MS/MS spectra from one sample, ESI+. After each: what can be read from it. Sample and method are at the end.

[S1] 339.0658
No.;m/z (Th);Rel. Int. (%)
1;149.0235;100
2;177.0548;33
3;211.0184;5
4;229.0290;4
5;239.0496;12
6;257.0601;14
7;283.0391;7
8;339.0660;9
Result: Probably not a sample metabolite as such: calcium adduct ion, CaC16H15N2O4+. Eluted at 8.9 min.

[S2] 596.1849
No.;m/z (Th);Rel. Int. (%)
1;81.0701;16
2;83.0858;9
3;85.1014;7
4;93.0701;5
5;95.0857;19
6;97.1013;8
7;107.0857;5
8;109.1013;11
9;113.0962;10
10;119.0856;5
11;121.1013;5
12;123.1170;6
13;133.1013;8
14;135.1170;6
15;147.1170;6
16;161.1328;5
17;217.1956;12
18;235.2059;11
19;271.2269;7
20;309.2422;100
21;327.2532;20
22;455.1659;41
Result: Low-mass fragments fit 147.1170 C11H15+, 135.1170 C10H15+, 133.1013 C10H13+, 123.1170 C9H15+, 121.1013 C9H13+, 119.0856 C9H11+, 113.0962 C7H13O+, 109.1013 C8H13+, 97.1013 C7H13+, 95.0857 C7H11+, 93.0701 C7H9+, 85.1014 C6H13+, 83.0858 C6H11+, 81.0701 C6H9+. Eluted at 9.0 min.

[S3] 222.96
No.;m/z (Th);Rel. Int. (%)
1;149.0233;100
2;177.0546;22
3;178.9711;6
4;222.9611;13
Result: Likely inorganic or metal-containing ion. This scan alone may not settle the call. Eluted at 9.0 min.

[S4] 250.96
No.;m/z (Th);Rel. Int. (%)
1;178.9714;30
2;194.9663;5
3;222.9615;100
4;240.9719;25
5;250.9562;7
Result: Likely inorganic or metal-containing ion. Eluted at 9.0 min.

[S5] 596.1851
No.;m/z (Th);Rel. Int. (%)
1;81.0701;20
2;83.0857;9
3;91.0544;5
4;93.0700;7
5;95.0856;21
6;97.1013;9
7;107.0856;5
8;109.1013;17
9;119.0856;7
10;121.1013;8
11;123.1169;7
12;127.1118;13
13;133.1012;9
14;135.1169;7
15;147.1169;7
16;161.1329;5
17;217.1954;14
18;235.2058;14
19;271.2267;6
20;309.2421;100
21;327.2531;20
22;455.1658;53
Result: Low-mass fragments fit 161.1329 C12H17+, 147.1169 C11H15+, 135.1169 C10H15+, 133.1012 C10H13+, 127.1118 C8H15O+, 123.1169 C9H15+, 121.1013 C9H13+, 119.0856 C9H11+, 109.1013 C8H13+, 107.0856 C8H11+, 97.1013 C7H13+, 95.0856 C7H11+, 93.0700 C7H9+, 83.0857 C6H11+, 81.0701 C6H9+. Eluted at 9.1 min.

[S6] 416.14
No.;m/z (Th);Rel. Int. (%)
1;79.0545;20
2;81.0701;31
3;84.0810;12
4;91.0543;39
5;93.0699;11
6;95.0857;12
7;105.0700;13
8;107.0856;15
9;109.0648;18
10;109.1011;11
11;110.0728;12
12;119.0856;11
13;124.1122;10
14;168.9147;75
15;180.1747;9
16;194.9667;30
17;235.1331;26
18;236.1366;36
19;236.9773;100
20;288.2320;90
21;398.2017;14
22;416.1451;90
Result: Low-mass fragments fit 124.1122 C8H14N+, 119.0856 C9H11+, 109.1011 C8H13+, 107.0856 C8H11+, 105.0700 C8H9+, 95.0857 C7H11+, 93.0699 C7H9+, 91.0543 C7H7+, 84.0810 C5H10N+, 81.0701 C6H9+, 79.0545 C6H7+. Eluted at 9.1 min.

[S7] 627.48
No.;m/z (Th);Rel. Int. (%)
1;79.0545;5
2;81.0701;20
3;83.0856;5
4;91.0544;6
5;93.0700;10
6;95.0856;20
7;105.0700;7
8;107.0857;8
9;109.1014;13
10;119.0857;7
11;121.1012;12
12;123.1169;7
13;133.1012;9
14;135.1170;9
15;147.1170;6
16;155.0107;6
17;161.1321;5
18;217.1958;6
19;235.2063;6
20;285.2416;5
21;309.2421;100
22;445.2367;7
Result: Low-mass fragments fit 147.1170 C11H15+, 135.1170 C10H15+, 133.1012 C10H13+, 123.1169 C9H15+, 121.1012 C9H13+, 119.0857 C9H11+, 109.1014 C8H13+, 107.0857 C8H11+, 105.0700 C8H9+, 95.0856 C7H11+, 93.0700 C7H9+, 91.0544 C7H7+, 83.0856 C6H11+, 81.0701 C6H9+, 79.0545 C6H7+. Eluted at 9.3 min.

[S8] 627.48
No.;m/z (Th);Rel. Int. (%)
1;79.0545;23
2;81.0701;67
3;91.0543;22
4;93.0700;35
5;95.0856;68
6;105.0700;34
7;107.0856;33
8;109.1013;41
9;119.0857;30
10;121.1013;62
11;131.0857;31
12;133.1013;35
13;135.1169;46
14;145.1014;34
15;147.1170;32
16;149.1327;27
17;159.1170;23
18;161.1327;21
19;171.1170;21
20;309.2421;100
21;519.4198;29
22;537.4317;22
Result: Low-mass fragments fit 171.1170 C13H15+, 161.1327 C12H17+, 159.1170 C12H15+, 149.1327 C11H17+, 147.1170 C11H15+, 145.1014 C11H13+, 135.1169 C10H15+, 133.1013 C10H13+, 131.0857 C10H11+, 121.1013 C9H13+, 119.0857 C9H11+, 109.1013 C8H13+, 107.0856 C8H11+, 105.0700 C8H9+, 95.0856 C7H11+, 93.0700 C7H9+, 91.0543 C7H7+, 81.0701 C6H9+, 79.0545 C6H7+. Eluted at 9.4 min.

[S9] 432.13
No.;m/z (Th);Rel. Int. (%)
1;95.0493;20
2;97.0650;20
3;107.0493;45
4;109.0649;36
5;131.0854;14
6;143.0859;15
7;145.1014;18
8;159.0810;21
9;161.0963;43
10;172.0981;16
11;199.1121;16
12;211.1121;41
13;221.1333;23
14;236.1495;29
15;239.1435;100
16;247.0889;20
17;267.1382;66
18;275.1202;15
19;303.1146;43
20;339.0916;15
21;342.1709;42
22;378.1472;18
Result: Low-mass fragments fit 145.1014 C11H13+, 143.0859 C11H11+, 131.0854 C10H11+, 109.0649 C7H9O+, 107.0493 C7H7O+, 97.0650 C6H9O+, 95.0493 C6H7O+. Eluted at 9.5 min.

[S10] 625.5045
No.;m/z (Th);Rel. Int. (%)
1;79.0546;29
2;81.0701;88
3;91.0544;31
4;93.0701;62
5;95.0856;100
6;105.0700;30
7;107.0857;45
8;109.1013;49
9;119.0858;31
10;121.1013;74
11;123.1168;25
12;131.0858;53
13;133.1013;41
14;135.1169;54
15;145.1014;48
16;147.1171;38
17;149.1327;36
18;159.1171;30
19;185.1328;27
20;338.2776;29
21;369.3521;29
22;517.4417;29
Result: Low-mass fragments fit 159.1171 C12H15+, 149.1327 C11H17+, 147.1171 C11H15+, 145.1014 C11H13+, 135.1169 C10H15+, 133.1013 C10H13+, 131.0858 C10H11+, 123.1168 C9H15+, 121.1013 C9H13+, 119.0858 C9H11+, 109.1013 C8H13+, 107.0857 C8H11+, 105.0700 C8H9+, 95.0856 C7H11+, 93.0701 C7H9+, 91.0544 C7H7+, 81.0701 C6H9+, 79.0546 C6H7+. Eluted at 9.7 min.

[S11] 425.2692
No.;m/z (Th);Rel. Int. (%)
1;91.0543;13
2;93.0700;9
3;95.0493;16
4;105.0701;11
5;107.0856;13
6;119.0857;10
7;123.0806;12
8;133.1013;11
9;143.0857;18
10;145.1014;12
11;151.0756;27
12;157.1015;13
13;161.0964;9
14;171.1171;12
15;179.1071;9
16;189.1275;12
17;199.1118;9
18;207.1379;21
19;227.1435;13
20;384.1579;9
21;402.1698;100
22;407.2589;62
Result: Low-mass fragments fit 171.1171 C13H15+, 157.1015 C12H13+, 145.1014 C11H13+, 143.0857 C11H11+, 133.1013 C10H13+, 123.0806 C8H11O+, 119.0857 C9H11+, 107.0856 C8H11+, 105.0701 C8H9+, 95.0493 C6H7O+, 93.0700 C7H9+, 91.0543 C7H7+. Eluted at 9.9 min.

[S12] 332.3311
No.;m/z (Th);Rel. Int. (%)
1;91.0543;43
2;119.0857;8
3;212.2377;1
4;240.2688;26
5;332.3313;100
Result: Low-mass fragments fit 119.0857 C9H11+, 91.0543 C7H7+. Eluted at 10.5 min.

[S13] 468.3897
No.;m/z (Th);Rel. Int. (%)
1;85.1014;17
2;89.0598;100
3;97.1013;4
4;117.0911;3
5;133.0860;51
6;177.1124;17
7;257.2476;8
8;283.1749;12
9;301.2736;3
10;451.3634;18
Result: Low-mass fragments fit 133.0860 C6H13O3+, 89.0598 C4H9O2+, 85.1014 C6H13+. Eluted at 10.9 min.

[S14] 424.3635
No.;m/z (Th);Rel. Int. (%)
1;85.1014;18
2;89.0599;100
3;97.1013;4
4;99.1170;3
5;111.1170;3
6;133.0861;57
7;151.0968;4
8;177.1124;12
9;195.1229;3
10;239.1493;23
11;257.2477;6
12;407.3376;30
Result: Low-mass fragments fit 133.0861 C6H13O3+, 89.0599 C4H9O2+, 85.1014 C6H13+. Eluted at 10.9 min.

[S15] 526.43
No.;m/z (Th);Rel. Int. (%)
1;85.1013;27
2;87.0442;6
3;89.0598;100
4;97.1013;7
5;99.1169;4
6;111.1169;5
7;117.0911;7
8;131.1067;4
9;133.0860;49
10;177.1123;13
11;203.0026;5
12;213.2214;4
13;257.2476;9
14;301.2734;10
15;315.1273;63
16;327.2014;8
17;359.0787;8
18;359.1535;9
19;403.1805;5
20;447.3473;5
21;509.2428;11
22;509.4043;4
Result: Low-mass fragments fit 133.0860 C6H13O3+, 117.0911 C6H13O2+, 111.1169 C8H15+, 97.1013 C7H13+, 89.0598 C4H9O2+, 87.0442 C4H7O2+, 85.1013 C6H13+. Eluted at 11.0 min.

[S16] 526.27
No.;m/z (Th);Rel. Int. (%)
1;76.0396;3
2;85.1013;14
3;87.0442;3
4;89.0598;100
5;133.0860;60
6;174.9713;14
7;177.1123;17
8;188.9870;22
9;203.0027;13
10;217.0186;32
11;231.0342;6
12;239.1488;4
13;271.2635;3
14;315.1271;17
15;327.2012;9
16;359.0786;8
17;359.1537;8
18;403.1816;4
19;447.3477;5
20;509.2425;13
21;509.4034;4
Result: Low-mass fragments fit 133.0860 C6H13O3+, 89.0598 C4H9O2+, 85.1013 C6H13+. Eluted at 11.1 min.

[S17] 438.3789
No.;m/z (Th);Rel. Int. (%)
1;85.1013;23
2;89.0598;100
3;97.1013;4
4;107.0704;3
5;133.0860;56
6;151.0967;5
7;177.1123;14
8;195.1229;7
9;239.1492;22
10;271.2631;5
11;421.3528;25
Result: Low-mass fragments fit 133.0860 C6H13O3+, 89.0598 C4H9O2+, 85.1013 C6H13+. Eluted at 11.1 min.

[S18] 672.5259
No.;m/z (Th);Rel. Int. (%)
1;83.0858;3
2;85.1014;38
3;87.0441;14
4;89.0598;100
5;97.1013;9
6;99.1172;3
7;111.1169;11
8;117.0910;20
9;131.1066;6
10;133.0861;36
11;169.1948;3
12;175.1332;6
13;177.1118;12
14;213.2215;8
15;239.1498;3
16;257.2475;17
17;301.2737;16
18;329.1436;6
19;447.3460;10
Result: Low-mass fragments fit 133.0861 C6H13O3+, 117.0910 C6H13O2+, 111.1169 C8H15+, 97.1013 C7H13+, 89.0598 C4H9O2+, 87.0441 C4H7O2+, 85.1014 C6H13+. Eluted at 11.1 min.

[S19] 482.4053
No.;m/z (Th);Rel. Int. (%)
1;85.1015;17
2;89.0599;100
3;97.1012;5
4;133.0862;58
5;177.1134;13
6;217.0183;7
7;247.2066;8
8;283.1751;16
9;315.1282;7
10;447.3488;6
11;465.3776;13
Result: Low-mass fragments fit 133.0862 C6H13O3+, 97.1012 C7H13+, 89.0599 C4H9O2+, 85.1015 C6H13+. Eluted at 11.1 min.

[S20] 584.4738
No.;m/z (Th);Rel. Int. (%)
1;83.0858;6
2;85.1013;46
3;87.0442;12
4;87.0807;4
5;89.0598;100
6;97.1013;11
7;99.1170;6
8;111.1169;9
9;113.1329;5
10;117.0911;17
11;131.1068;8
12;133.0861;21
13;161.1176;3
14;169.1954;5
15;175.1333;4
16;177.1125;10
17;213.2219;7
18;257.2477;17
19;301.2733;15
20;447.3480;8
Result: Low-mass fragments fit 169.1954 C12H25+, 133.0861 C6H13O3+, 131.1068 C7H15O2+, 117.0911 C6H13O2+, 111.1169 C8H15+, 99.1170 C7H15+, 97.1013 C7H13+, 89.0598 C4H9O2+, 87.0442 C4H7O2+, 85.1013 C6H13+, 83.0858 C6H11+. Eluted at 11.2 min.

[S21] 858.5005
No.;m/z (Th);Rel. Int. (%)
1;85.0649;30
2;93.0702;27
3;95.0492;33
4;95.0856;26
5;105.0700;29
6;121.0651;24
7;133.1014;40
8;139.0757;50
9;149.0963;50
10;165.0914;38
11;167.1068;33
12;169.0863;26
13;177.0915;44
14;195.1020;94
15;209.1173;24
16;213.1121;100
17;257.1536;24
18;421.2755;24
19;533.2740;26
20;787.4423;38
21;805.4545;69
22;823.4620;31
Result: Low-mass fragments fit 149.0963 C10H13O+, 133.1014 C10H13+, 121.0651 C8H9O+, 105.0700 C8H9+, 95.0856 C7H11+, 95.0492 C6H7O+, 93.0702 C7H9+, 85.0649 C5H9O+. Eluted at 11.2 min.

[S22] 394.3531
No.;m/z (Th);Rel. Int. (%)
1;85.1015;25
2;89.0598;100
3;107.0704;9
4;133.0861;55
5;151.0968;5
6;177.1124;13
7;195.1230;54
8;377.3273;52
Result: Low-mass fragments fit 133.0861 C6H13O3+, 107.0704 C4H11O3+, 89.0598 C4H9O2+, 85.1015 C6H13+. Eluted at 11.2 min.

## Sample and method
Study organism: Pseudonitzschia
Instrument: Q-Exactive
Sample metadata: setting: coastal seawater site; material: coastal seawater dissolved organic matter; extract: unfiltered
Title: Pseudonitzschia Metabolomes
Repository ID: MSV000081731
